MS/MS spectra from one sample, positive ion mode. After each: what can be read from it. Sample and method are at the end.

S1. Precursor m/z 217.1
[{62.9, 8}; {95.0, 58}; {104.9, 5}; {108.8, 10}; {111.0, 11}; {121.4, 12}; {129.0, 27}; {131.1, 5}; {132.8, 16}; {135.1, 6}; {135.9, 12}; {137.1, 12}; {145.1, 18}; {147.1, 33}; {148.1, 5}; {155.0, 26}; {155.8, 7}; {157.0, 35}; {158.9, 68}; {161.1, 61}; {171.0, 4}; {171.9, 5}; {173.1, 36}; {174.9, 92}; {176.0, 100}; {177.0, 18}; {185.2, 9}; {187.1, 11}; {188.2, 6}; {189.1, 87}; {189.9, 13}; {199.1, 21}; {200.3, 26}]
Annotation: Ion formula probably C10H17O5+. The call may need more than this one scan. Retention 2125 s.

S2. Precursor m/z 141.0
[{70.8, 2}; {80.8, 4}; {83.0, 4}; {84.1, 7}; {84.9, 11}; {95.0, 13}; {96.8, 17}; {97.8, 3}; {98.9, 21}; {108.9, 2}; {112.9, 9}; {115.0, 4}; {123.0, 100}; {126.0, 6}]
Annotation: Ion formula probably C6H5O4+. The call may need more than this one scan. Retention 1179 s.

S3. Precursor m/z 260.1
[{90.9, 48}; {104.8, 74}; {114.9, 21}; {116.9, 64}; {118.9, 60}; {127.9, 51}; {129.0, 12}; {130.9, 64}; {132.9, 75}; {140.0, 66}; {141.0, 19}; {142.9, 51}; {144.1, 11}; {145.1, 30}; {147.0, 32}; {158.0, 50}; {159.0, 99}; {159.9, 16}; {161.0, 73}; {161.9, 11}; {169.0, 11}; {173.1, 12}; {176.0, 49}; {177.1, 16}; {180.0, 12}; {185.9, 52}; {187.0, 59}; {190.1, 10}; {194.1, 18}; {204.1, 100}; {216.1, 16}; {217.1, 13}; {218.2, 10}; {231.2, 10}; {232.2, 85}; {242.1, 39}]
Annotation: Ion formula probably C12H22NO5+. The call may need more than this one scan. Retention 1182 s.

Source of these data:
Sample origin: Echinacea purpurea
MS platform: LTQ XL
Preparation in this study: Plant material and supplements extracted; some extracts fractionated by water-methanol steps; analysed by LC-MS/MS on an LTQ XL.
Material: root extract
Title: Analysis of botanicals and botanical supplements by LC-MS/MS-based molecular networking: approaches for annotating plant metabolites and authentication
